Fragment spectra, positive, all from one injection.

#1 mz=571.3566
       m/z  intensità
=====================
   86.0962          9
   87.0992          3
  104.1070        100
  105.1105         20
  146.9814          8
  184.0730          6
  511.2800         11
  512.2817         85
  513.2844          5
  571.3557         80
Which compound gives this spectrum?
A weak lead: LPC 20:2, C28H54NO7P, [M+Na]+. What was isolated is the M+1 isotope of that ion.

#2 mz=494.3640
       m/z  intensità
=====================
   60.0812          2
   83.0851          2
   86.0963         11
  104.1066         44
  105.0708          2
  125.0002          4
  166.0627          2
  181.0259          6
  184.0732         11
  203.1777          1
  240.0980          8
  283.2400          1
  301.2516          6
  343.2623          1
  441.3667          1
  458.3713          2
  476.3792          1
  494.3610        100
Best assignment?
By mass alone: 104.1066 C5H14NO+, 86.0963 C5H12N+. Commonly read as 104.1066 (choline), though other structures fit. Formula: undetermined. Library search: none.

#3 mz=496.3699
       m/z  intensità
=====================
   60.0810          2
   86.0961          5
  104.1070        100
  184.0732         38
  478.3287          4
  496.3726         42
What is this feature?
By mass alone: 104.1070 C5H14NO+, 86.0961 C5H12N+. Commonly read as 104.1070 (choline), though other structures fit. Formula: undetermined. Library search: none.

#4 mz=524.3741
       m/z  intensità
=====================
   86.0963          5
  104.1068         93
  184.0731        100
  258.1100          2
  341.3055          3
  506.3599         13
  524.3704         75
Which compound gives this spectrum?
Tentative formulas, best first: C33H50NO4+ (69% of fragment height); C28H55NNaO4S+ (73% of fragment height). The first would be C33H49NO4 as [M+H]+. Assuming C33H50NO4+: fragment formulas: 104.1068 C5H14NO+, 86.0963 C5H12N+. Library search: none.

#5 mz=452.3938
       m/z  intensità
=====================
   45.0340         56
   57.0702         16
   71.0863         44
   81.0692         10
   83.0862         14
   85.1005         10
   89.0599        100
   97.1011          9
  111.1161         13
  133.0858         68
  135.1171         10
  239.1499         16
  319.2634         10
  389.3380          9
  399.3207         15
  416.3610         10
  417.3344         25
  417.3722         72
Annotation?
Tentatively CCCCCCCCCCCCCCOCCOCCOCCOCCOCCO or a related isomer (C24H50O6, [M+NH4]+).
Peaks:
135.1171: C10H15+
111.1161: C8H15+
97.1011: C7H13+
85.1005: C6H13+
83.0862: C6H11+
81.0692: C6H9+
71.0863: C5H11+
57.0702: C4H9+
45.0340: C2H5O+
Candidates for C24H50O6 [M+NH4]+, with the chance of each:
CCCCCCCCCCCCCCOCCOCCOCCOCCOCCO 40%
CCCCCCCCCCOCCOCCOCCOCCOCCOCCCC 8%
something else 52%

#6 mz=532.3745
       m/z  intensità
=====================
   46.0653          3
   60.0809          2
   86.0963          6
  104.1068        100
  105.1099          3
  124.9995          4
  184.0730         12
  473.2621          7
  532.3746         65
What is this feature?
A weak lead: LPC O-20:3, C28H54NO6P, [M+H]+.
Peaks:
532.3746: C28H55NO6P+ precursor
184.0730: C5H15NO4P+
104.1068: C5H14NO+
86.0963: C5H12N+

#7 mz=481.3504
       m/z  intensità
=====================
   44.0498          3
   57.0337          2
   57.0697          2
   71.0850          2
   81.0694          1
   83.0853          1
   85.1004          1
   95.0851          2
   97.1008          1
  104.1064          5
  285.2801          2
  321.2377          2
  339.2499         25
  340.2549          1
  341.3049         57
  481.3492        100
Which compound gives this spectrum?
By mass alone: 104.1064 C5H14NO+, 44.0498 C2H6N+. Formula: undetermined. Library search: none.

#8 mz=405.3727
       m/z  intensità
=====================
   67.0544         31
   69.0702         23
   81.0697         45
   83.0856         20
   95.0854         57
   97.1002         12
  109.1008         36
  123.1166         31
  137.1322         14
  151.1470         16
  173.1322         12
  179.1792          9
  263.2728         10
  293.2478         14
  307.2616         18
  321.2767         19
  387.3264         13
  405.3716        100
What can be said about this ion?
Tentative formulas, best first: C27H49O2+ (74% of fragment height). Assuming C27H49O2+: peaks explained: 293.2478 C19H33O2+, 263.2728 C19H35+, 179.1792 C13H23+, 173.1322 C13H17+, 151.1470 C11H19+, 137.1322 C10H17+, 123.1166 C9H15+, 109.1008 C8H13+, 97.1002 C7H13+, 95.0854 C7H11+, 83.0856 C6H11+, 81.0697 C6H9+, 69.0702 C5H9+, 67.0544 C5H7+. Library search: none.

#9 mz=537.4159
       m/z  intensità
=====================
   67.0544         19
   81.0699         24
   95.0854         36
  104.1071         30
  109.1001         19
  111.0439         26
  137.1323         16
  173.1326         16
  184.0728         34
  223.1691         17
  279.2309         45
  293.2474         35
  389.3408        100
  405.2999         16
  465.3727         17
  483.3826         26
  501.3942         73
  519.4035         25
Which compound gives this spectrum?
Mass differences fit 2 H2O to 501.3942, 3 H2O to 483.3826. By mass alone: 173.1326 C13H17+, 137.1323 C10H17+, 111.0439 C6H7O2+, 104.1071 C5H14NO+, 95.0854 C7H11+, 81.0699 C6H9+, 67.0544 C5H7+. Commonly read as 104.1071 (choline), though other structures fit. Tentative formulas, best first: C33H53N4O2+ (87% of fragment height). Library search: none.

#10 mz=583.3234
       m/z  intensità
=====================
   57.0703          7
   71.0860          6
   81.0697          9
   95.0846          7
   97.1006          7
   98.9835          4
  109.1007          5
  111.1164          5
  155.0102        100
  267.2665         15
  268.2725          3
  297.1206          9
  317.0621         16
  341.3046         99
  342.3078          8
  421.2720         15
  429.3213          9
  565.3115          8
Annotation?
Probably LPI 18:0, C27H53O12P, as [M+H-H2O]+.
Peaks:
565.3115: C27H50O10P+ loss of H2O
429.3213: C24H45O6+
421.2720: C21H42O6P+
341.3046: C21H41O3+
317.0621: C9H18O10P+
155.0102: C3H8O5P+
111.1164: C8H15+
109.1007: C8H13+
98.9835: H4O4P+
97.1006: C7H13+
95.0846: C7H11+
81.0697: C6H9+
71.0860: C5H11+
57.0703: C4H9+

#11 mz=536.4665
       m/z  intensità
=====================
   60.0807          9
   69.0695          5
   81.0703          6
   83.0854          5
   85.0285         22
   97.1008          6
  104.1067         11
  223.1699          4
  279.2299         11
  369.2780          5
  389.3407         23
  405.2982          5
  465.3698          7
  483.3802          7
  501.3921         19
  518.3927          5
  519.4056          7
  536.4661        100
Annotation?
Ion formula probably C33H62NO4+.
Peaks:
536.4661: C33H62NO4+ precursor
389.3407: C26H45O2+
223.1699: C14H23O2+
104.1067: C5H14NO+
97.1008: C7H13+
85.0285: C4H5O2+
83.0854: C6H11+
81.0703: C6H9+
69.0695: C5H9+
60.0807: C3H10N+

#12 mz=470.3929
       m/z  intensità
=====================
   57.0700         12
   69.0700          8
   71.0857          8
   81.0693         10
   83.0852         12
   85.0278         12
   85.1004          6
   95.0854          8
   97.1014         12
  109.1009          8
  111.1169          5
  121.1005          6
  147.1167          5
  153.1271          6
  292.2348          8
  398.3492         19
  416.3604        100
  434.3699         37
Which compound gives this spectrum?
Mass differences fit 3 H2O to 416.3604. By mass alone: 153.1271 C10H17O+, 147.1167 C11H15+, 121.1005 C9H13+, 111.1169 C8H15+, 109.1009 C8H13+, 97.1014 C7H13+, 95.0854 C7H11+, 85.0278 C4H5O2+, 83.0852 C6H11+, 81.0693 C6H9+, 71.0857 C5H11+, 69.0700 C5H9+, 57.0700 C4H9+. Formula: undetermined. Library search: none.

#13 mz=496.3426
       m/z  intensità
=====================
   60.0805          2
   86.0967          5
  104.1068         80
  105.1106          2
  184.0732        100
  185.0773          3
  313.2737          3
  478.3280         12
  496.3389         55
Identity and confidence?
Tentative formulas, best first: C31H46NO4+ (68% of fragment height). The first would be C31H45NO4 as [M+H]+. Assuming C31H46NO4+: main product ions: 104.1068 C5H14NO+, 86.0967 C5H12N+. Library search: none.

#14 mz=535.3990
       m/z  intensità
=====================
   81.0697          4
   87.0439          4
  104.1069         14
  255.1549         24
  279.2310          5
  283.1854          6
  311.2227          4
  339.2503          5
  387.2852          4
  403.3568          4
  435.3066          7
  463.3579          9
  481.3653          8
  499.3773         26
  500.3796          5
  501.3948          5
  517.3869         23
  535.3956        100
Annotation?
Mass differences fit H2O to 517.3869, 2 H2O to 499.3773, C5H8O4 to 403.3568. By mass alone: 104.1069 C5H14NO+, 87.0439 C4H7O2+, 81.0697 C6H9+. Commonly read as 104.1069 (choline), though other structures fit. Formula: undetermined. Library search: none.

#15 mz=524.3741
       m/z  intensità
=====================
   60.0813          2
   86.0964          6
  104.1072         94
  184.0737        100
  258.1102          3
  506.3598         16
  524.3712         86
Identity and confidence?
By mass alone: 104.1072 C5H14NO+, 86.0964 C5H12N+. Commonly read as 104.1072 (choline), though other structures fit. Formula: undetermined. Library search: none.

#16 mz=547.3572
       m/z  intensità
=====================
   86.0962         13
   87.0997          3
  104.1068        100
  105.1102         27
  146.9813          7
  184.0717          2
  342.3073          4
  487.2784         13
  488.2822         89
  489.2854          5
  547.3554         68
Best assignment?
Mass differences fit C3H9N to 488.2822. By mass alone: 104.1068 C5H14NO+, 86.0962 C5H12N+. Commonly read as 104.1068 (choline), though other structures fit. Formula: undetermined. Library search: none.

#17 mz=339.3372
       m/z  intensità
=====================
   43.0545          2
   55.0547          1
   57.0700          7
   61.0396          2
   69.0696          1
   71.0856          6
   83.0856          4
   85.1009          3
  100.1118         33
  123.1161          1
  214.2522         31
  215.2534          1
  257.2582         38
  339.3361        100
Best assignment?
[M+H]+ of C21H42N2O; probably 1-cyclohexyl-3-tetradecylurea, CCCCCCCCCCCCCCNC(=O)NC1CCCCC1 or a near isomer. Class: Organic carbonic acids and derivatives.
Peaks:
339.3361: C21H43N2O+ precursor
257.2582: C15H33N2O+ loss of C6H10
214.2522: C14H32N+
100.1118: C6H14N+
85.1009: C6H13+
83.0856: C6H11+
71.0856: C5H11+
57.0700: C4H9+
43.0545: C3H7+
Candidates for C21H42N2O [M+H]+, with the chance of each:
1-cyclohexyl-3-tetradecylurea, CCCCCCCCCCCCCCNC(=O)NC1CCCCC1 78%
something else 22%

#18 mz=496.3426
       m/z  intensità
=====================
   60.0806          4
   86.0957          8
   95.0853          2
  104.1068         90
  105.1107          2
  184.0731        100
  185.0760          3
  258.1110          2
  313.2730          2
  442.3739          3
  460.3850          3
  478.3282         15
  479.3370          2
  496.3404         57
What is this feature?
Tentative formulas, best first: C31H46NO4+ (60% of fragment height). Assuming C31H46NO4+: assigned ions: 104.1068 C5H14NO+, 86.0957 C5H12N+, 60.0806 C3H10N+. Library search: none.

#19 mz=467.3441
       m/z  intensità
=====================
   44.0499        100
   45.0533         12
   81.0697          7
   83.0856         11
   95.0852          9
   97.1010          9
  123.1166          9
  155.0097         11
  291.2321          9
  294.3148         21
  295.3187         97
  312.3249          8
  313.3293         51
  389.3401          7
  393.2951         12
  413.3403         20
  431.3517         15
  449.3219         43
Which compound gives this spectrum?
By mass alone: 123.1166 C9H15+, 97.1010 C7H13+, 95.0852 C7H11+, 83.0856 C6H11+, 81.0697 C6H9+, 44.0499 C2H6N+. Formula: undetermined. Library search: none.

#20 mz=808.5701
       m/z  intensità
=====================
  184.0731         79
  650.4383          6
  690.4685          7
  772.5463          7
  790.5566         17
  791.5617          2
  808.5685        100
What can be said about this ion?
Ion C42H83NO11P+, likely [M+H]+ of C42H82NO11P; structure open. Class: Glycerophospholipids.
Peaks:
808.5685: C42H83NO11P+ precursor
790.5566: C42H81NO10P+ loss of H2O
772.5463: C42H79NO9P+ loss of 2 H2O
690.4685: C36H69NO9P+
650.4383: C33H65NO9P+
184.0731: C5H15NO4P+
Candidates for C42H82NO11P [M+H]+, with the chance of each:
CCCCCCCCCCCCCCCC(=O)OCC(COP(=O)([O-])OCC[N+](C)(C)C)OC(=O)CCCCCCCC1OOC(CCCCCCCC)O1 44%
something else 56%

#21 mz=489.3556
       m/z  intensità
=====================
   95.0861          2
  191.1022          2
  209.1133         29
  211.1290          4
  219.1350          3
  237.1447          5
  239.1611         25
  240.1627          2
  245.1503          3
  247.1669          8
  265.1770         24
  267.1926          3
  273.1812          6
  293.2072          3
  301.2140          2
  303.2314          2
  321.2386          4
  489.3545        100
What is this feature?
Ion C28H50NaO5+, likely [M+Na]+ of C28H50O5; structure open. This ion alone may not settle the call.
Peaks:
489.3545: C28H50NaO5+ precursor
321.2386: C18H34NaO3+
303.2314: C20H31O2+
301.2140: C18H30NaO2+
273.1812: C16H26NaO2+
267.1926: C14H28NaO3+
265.1770: C14H26NaO3+
247.1669: C14H24NaO2+
245.1503: C14H22NaO2+
239.1611: C12H24NaO3+
219.1350: C12H20NaO2+
95.0861: C7H11+

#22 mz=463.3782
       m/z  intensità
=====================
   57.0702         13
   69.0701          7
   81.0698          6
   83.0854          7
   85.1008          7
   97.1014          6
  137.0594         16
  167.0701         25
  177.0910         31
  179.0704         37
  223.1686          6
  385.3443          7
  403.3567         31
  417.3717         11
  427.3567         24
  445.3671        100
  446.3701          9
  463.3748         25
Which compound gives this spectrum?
Ion C29H51O4+, likely [M+H]+ of C29H50O4; structure open.
Peaks:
463.3748: C29H51O4+ precursor
445.3671: C29H49O3+ loss of H2O
427.3567: C29H47O2+ loss of 2 H2O
417.3717: C28H49O2+ loss of CH2O2
403.3567: C27H47O2+ loss of C2H4O2
223.1686: C14H23O2+
179.0704: C10H11O3+
177.0910: C11H13O2+
167.0701: C9H11O3+
137.0594: C8H9O2+
97.1014: C7H13+
85.1008: C6H13+
83.0854: C6H11+
81.0698: C6H9+
69.0701: C5H9+
57.0702: C4H9+
Candidates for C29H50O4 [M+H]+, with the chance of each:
CC1=C(C)C(=O)C2(CCC(C)(O)CCCC(C)CCCC(C)CCCC(C)C)OC2(C)C1=O 12%
Alpha-Tocospiro A, CC(=O)C1(O)C(C)=C(C)C(=O)C12CCC(C)(CCCC(C)CCCC(C)CCCC(C)C)O2 11%
CC1=C(CCC(C)(O)CCCC(C)CCCC(C)CCCC(C)C)C(=O)C2(C)OC2(C)C1=O 11%
CC(=O)C12OC(C)(CCCC(C)CCCC(C)CCCC(C)C)CCC1(O)C(=O)C(C)=C2C 5%
CC1=C2CCC(C)(CCCC(C)CCCC(C)CCCC(C)C)OC23OC3(C)C(C)(O)C1=O 3%
something else 58%

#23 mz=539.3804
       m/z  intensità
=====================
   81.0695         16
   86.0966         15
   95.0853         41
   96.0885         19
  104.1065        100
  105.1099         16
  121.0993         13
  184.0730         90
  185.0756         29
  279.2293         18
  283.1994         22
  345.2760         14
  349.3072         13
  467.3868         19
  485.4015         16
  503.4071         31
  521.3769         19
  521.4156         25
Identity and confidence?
By mass alone: 104.1065 C5H14NO+, 95.0853 C7H11+, 86.0966 C5H12N+, 81.0695 C6H9+. Commonly read as 104.1065 (choline), though other structures fit. Formula: undetermined. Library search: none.

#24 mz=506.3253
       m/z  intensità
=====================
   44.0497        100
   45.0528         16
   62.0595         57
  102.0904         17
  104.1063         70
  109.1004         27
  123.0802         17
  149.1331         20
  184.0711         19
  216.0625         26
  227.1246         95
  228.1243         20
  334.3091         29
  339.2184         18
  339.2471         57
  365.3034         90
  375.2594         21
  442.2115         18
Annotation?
Ion formula probably C25H49NO7P+. Class: Glycerophospholipids. This scan alone may not settle the call.
Peaks:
365.3034: C23H41O3+
339.2184: C22H29NO2+•
334.3091: C22H40NO+
216.0625: C5H15NO6P+
149.1331: C11H17+
123.0802: C8H11O+
109.1004: C8H13+
104.1063: C5H14NO+
102.0904: C5H12NO+
62.0595: C2H8NO+
44.0497: C2H6N+

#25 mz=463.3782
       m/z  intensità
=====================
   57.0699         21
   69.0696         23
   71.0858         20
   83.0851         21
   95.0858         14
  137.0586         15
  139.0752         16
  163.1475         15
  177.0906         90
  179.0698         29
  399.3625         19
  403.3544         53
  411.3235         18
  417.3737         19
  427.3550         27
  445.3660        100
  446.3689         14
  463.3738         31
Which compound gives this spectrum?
Ion C29H51O4+, likely [M+H]+ of C29H50O4; structure open.
Peaks:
463.3738: C29H51O4+ precursor
445.3660: C29H49O3+ loss of H2O
427.3550: C29H47O2+ loss of 2 H2O
399.3625: C28H47O+ loss of CH2O2 + H2O
179.0698: C10H11O3+
177.0906: C11H13O2+
163.1475: C12H19+
139.0752: C8H11O2+
137.0586: C8H9O2+
95.0858: C7H11+
83.0851: C6H11+
71.0858: C5H11+
69.0696: C5H9+
57.0699: C4H9+
Candidates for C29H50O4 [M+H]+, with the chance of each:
Alpha-Tocospiro A, CC(=O)C1(O)C(C)=C(C)C(=O)C12CCC(C)(CCCC(C)CCCC(C)CCCC(C)C)O2 9%
CC1=C(C)C(=O)C2(CCC(C)(O)CCCC(C)CCCC(C)CCCC(C)C)OC2(C)C1=O 5%
CC(=O)C12OC(C)(CCCC(C)CCCC(C)CCCC(C)C)CCC1(O)C(=O)C(C)=C2C 4%
CC1=C(CCC(C)(O)CCCC(C)CCCC(C)CCCC(C)C)C(=O)C2(C)OC2(C)C1=O 4%
something else 78%

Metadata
Organism: Homo sapiens
MS platform: 6545 Q-TOF LC/MS
Dose: 20 uL injection
Project: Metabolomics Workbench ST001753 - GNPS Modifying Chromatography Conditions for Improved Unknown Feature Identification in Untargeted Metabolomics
